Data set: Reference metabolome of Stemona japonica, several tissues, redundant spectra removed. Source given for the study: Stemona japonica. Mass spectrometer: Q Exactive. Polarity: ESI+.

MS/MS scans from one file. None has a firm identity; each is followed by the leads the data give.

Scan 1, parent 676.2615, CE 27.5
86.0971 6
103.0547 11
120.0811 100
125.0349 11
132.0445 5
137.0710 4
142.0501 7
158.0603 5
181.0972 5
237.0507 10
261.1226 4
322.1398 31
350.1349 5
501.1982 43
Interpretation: C34H38N5O10+; most likely C34H37N5O10 as [M+H]+. No structure assigned. Likely class: Carboxylic acids and derivatives.
Peak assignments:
- 501.1982 C24H29N4O8+
- 350.1349 C16H20N3O6+
- 322.1398 C15H20N3O5+
- 237.0507 C10H9N2O5+
- 181.0972 C9H13N2O2+
- 158.0603 C10H8NO+
- 142.0501 C6H8NO3+
- 132.0445 C8H6NO+
- 125.0349 C5H5N2O2+
- 120.0811 C8H10N+
- 103.0547 C8H7+
- 86.0971 C5H12N+

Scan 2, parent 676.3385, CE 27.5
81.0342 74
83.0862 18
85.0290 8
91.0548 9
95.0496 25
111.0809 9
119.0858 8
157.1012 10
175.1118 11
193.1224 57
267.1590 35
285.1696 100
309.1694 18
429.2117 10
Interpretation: By mass alone: 157.1012 C12H13+, 119.0858 C9H11+, 111.0809 C7H11O+, 95.0496 C6H7O+, 91.0548 C7H7+, 85.0290 C4H5O2+. No confident formula. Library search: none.

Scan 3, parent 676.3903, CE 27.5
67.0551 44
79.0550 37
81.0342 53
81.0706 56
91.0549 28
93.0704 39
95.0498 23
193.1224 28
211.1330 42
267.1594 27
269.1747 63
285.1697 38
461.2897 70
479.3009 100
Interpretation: C33H58NO13+; most likely C33H54O13 as [M+NH4]+. No structure assigned.
Peak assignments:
- 479.3009 C27H43O7+
- 285.1697 C15H25O5+
- 269.1747 C15H25O4+
- 267.1594 C15H23O4+
- 211.1330 C12H19O3+
- 193.1224 C12H17O2+
- 95.0498 C6H7O+
- 93.0704 C7H9+
- 91.0549 C7H7+
- 81.0706 C6H9+
- 81.0342 C5H5O+
- 79.0550 C6H7+
- 67.0551 C5H7+

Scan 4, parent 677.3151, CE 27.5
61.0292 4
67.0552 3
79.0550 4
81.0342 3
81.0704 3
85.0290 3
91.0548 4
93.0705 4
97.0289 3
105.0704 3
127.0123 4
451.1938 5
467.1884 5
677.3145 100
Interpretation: C33H50NaO13+; most likely C33H50O13 as [M+Na]+. No structure assigned.
Peak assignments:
- 677.3145 C33H50NaO13+ (precursor)
- 467.1884 C21H32NaO10+
- 451.1938 C21H32NaO9+
- 105.0704 C8H9+
- 97.0289 C5H5O2+
- 93.0705 C7H9+
- 91.0548 C7H7+
- 85.0290 C4H5O2+
- 81.0704 C6H9+
- 81.0342 C5H5O+
- 79.0550 C6H7+
- 67.0552 C5H7+
- 61.0292 C2H5O2+

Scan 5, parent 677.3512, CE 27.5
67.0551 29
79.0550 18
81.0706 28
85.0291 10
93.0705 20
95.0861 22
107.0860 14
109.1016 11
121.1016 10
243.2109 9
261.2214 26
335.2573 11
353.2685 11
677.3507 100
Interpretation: Tentative composition C34H54NaO12+.
Peak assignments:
- 677.3507 C34H54NaO12+ (precursor)
- 353.2685 C21H37O4+
- 335.2573 C21H35O3+
- 261.2214 C18H29O+
- 243.2109 C18H27+
- 121.1016 C9H13+
- 109.1016 C8H13+
- 107.0860 C8H11+
- 95.0861 C7H11+
- 93.0705 C7H9+
- 85.0291 C4H5O2+
- 81.0706 C6H9+
- 79.0550 C6H7+
- 67.0551 C5H7+

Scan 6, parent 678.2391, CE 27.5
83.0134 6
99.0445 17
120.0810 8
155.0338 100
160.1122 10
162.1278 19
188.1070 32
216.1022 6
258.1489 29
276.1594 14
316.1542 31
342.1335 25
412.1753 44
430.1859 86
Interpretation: Tentative composition C32H40NO15+.
Peak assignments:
- 430.1859 C23H28NO7+
- 412.1753 C23H26NO6+
- 342.1335 C19H20NO5+
- 316.1542 C18H22NO4+
- 276.1594 C16H22NO3+
- 258.1489 C16H20NO2+
- 216.1022 C13H14NO2+
- 188.1070 C12H14NO+
- 162.1278 C11H16N+
- 160.1122 C11H14N+
- 155.0338 C7H7O4+
- 120.0810 C8H10N+
- 99.0445 C5H7O2+
- 83.0134 C4H3O2+

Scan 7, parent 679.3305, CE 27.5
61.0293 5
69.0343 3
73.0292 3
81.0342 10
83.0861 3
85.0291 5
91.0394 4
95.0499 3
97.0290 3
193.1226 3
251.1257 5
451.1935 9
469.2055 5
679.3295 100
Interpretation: Tentative composition C33H52NaO13+.
Peak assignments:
- 679.3295 C33H52NaO13+ (precursor)
- 451.1935 C21H32NaO9+
- 251.1257 C12H20NaO4+
- 193.1226 C12H17O2+
- 97.0290 C5H5O2+
- 95.0499 C6H7O+
- 91.0394 C3H7O3+
- 85.0291 C4H5O2+
- 83.0861 C6H11+
- 81.0342 C5H5O+
- 73.0292 C3H5O2+
- 69.0343 C4H5O+
- 61.0293 C2H5O2+

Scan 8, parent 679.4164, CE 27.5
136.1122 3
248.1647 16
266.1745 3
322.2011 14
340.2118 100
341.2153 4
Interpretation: The ion at 340.2118 would be the monomer if this is a proton-bound dimer. Formula candidates: C36H59N2O10+, score 0.36. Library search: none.
